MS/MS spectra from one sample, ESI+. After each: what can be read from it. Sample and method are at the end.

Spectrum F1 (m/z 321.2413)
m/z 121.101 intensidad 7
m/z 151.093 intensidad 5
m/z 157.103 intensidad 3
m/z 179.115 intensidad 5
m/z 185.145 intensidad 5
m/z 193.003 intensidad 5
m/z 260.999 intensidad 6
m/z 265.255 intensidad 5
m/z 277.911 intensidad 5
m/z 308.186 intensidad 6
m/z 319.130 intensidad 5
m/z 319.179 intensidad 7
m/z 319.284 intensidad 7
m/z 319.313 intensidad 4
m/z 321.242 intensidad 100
Tentative composition C20H33O3+. A better scan would help confirm this. Eluted at 387 s.

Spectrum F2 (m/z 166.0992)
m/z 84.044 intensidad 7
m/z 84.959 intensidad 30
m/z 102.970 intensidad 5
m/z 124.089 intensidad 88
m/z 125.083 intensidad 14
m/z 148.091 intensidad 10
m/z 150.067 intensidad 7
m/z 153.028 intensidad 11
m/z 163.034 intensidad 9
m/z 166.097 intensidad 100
Mass differences fit C2H2O to 124.089. Ion C8H12N3O+, likely [M+H]+ of C8H11N3O; structure open. Eluted at 387 s.

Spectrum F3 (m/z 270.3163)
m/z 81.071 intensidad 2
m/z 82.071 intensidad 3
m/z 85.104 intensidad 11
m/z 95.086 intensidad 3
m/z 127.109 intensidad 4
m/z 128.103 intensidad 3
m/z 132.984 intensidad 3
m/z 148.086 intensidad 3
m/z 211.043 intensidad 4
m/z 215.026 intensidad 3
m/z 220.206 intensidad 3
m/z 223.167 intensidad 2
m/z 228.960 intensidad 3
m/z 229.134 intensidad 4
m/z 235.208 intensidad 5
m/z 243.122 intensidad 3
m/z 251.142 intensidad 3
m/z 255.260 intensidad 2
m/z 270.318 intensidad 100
No confident match or formula. Eluted at 392 s.

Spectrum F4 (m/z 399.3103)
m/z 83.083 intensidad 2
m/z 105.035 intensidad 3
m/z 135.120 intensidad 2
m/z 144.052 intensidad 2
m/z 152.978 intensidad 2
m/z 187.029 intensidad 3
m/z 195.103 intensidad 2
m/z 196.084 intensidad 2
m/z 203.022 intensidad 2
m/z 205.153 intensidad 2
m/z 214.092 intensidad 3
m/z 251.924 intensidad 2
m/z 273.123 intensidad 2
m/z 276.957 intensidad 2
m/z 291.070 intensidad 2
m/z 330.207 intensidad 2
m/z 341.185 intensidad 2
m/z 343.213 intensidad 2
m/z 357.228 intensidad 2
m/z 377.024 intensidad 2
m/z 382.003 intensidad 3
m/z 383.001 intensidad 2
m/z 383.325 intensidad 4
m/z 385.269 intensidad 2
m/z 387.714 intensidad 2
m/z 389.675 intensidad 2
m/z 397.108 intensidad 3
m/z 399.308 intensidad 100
Tentative composition C21H44NaO5+. Another ion of the same compound would help confirm this. Eluted at 394 s.

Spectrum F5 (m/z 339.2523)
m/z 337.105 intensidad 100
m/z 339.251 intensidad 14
Tentative composition C20H35O4+. A better scan would help confirm this. Much of the strong signal is not assigned to this ion. Eluted at 396 s.

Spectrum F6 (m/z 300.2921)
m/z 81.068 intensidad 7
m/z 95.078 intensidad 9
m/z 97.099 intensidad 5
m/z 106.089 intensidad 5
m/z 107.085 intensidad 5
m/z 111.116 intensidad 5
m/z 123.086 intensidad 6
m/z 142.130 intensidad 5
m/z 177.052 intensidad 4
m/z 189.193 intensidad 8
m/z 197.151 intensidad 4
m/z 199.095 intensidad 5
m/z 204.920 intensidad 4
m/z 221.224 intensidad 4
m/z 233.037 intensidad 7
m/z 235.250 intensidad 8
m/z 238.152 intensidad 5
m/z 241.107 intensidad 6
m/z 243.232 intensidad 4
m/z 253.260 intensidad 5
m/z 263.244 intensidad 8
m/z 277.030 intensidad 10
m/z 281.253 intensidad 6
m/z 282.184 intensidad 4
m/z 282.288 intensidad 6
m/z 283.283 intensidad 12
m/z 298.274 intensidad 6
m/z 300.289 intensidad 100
The ion is C18H38NO2+. A better scan would help confirm this. Eluted at 397 s.

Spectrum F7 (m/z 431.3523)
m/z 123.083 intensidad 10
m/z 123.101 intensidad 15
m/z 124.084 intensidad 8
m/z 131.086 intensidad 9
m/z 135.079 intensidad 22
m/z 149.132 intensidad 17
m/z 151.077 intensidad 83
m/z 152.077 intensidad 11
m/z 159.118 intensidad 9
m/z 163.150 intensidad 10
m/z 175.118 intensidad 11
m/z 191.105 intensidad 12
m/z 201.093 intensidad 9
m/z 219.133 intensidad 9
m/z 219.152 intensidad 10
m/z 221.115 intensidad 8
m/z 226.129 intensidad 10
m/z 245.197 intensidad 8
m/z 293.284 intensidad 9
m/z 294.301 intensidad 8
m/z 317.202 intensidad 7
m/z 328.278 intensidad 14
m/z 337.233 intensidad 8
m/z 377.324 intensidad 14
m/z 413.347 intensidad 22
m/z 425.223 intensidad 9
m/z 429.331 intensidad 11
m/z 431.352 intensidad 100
The ion is C28H47O3+. Eluted at 397 s.

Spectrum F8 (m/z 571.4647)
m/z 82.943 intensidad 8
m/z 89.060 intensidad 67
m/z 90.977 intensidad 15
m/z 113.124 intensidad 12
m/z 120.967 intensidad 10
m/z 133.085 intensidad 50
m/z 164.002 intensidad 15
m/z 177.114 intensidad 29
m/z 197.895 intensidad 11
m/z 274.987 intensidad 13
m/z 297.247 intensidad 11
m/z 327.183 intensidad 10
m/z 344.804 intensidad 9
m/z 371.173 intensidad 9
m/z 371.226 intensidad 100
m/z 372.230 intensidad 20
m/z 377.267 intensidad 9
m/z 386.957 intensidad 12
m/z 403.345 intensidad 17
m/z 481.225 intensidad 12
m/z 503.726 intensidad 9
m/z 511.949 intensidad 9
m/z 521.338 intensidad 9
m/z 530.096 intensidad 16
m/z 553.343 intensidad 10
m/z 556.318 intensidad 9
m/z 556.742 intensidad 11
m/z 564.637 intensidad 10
Small ions: 89.060 C4H9O2+. Eluted at 401 s.

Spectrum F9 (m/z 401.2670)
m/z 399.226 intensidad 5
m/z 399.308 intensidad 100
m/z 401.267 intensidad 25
The ion is C23H38NaO4+. Another ion of the same compound would help confirm this. Much of the strong signal is not assigned to this ion. Eluted at 402 s.

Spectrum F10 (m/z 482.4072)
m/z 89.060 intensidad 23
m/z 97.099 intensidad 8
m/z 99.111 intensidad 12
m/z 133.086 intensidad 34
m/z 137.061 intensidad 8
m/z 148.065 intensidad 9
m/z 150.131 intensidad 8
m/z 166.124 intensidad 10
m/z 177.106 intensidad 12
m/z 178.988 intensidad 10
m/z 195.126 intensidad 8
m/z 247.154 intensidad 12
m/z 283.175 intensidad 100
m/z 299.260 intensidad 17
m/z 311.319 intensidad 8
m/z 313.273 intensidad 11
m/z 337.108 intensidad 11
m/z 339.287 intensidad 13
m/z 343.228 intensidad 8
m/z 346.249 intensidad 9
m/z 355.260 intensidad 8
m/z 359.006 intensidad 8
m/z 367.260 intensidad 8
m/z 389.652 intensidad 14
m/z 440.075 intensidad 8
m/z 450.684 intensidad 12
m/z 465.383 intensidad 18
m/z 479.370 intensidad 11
Tentative composition C25H56NO7+. This spectrum alone may not be enough to confirm it. Confidence 0.64. Eluted at 402 s.
Ranked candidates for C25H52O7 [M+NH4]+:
  14% CCCCCCCCCCCCCOCCOCCOCCOCCOCCOCCO
  5% CCCCCCCCCCCC(C)OCCOCCOCCOCCOCCOCCO (in silico)
  81% not listed

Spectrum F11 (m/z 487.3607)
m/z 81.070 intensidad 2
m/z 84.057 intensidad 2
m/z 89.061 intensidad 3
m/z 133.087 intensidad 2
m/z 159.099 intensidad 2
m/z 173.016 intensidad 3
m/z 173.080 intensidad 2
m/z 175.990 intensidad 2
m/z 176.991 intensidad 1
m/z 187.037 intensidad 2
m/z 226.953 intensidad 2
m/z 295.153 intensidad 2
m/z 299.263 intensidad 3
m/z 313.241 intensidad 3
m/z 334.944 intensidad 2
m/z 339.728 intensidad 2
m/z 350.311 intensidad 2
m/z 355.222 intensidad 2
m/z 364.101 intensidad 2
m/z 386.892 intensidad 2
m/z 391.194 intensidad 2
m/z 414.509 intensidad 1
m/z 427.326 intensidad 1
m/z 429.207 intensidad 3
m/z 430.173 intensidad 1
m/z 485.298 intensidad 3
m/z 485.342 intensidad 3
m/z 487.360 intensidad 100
Tentative composition C25H52NaO7+. Another ion of the same compound would help confirm this. Eluted at 403 s.

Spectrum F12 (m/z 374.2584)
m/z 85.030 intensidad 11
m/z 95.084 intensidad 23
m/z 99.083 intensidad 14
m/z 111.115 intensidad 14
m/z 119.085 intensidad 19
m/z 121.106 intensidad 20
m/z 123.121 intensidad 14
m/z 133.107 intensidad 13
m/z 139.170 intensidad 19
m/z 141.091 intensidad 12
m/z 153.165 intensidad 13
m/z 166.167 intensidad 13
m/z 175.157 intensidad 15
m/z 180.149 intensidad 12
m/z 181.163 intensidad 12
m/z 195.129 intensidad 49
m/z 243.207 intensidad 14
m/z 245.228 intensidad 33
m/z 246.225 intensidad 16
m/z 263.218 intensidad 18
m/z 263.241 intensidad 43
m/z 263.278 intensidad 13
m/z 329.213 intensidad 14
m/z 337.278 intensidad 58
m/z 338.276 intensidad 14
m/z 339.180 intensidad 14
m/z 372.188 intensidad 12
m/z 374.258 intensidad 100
Small ions: 153.165 C11H21+, 85.030 C4H5O2+. Eluted at 405 s.

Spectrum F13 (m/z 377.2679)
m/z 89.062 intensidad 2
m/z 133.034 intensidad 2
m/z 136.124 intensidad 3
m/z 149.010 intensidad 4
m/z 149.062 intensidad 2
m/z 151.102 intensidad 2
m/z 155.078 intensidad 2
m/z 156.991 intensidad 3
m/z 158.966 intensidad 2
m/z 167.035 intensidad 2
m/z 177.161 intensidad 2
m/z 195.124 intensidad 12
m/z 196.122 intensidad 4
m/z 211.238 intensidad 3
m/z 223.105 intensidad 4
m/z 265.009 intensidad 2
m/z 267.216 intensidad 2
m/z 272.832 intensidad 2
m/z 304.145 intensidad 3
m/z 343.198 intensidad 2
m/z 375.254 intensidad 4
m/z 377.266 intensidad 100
Tentative composition C21H38NaO4+. A better scan would help confirm this. Eluted at 405 s.

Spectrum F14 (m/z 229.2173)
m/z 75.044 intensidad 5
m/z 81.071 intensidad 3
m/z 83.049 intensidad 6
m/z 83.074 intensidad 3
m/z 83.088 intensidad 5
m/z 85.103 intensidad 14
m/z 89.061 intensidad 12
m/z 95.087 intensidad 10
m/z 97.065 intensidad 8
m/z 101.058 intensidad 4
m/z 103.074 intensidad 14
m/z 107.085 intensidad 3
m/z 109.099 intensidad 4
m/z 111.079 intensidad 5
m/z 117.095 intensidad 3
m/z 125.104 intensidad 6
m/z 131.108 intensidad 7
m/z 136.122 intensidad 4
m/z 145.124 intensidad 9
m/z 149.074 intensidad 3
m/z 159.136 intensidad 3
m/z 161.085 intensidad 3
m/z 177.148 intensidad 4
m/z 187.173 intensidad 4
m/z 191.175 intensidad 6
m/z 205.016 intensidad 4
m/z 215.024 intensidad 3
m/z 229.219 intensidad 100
Small ions: 131.108 C7H15O2+, 89.061 C4H9O2+, 75.044 C3H7O2+. Eluted at 408 s.

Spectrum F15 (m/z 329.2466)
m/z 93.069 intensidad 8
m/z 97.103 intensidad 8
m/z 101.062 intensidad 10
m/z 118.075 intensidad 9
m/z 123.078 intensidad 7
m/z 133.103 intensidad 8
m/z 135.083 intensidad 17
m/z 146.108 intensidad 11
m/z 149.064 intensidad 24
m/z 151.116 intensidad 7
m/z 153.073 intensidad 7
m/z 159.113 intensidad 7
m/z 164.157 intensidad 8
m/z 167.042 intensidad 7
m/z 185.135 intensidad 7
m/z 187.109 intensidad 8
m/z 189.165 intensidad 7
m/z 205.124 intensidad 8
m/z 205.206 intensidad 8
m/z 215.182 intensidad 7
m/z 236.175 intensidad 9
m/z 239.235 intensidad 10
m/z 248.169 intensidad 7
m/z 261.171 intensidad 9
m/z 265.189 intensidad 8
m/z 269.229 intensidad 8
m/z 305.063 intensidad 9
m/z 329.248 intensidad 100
The ion is C22H33O2+. A better scan would help confirm this. Eluted at 419 s.

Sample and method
Sample origin: Homo sapiens
Mass spectrometer: impact
Preparation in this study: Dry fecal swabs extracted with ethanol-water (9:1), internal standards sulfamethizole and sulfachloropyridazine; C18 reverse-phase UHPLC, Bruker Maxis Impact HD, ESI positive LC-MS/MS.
Time: day 18
Method: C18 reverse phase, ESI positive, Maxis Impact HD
Material: feces
Extract: ethanol-water (9:1)
Clinical group: healthy
Study: Malawi Legume Study
MassIVE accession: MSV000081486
